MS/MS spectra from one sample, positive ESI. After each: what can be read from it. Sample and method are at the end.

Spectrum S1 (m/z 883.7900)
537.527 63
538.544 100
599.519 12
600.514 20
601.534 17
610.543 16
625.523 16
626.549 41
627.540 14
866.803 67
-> Ion formula probably C57H104NO5+. What was isolated is the M+1 isotope of that ion. tR 69.2 min.

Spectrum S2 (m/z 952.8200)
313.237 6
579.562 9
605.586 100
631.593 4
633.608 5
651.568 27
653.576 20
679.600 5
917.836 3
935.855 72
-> Ion formula probably C61H110NO6+. This scan alone may not settle the call. (p = 0.67). tR 69.3 min.
Annotated peaks: 313.237 C18H33O4+; 605.586 C43H75N+•; 651.568 C44H75O3+; 679.600 C46H79O3+

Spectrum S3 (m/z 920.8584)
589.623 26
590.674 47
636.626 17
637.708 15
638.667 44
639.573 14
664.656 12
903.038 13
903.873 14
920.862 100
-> Ion formula probably C58H114NO6+. tR 69.3 min.

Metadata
Source: Homo sapiens
Mass spectrometer: LTQ Orbitrap Velos
Preparation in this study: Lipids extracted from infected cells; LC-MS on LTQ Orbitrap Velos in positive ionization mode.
Treatment: mock infection
Time: 0 h post-infection
Strain: 2B4
Method: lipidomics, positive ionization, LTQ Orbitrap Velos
Dose: MOI 5
Material: cells
Project: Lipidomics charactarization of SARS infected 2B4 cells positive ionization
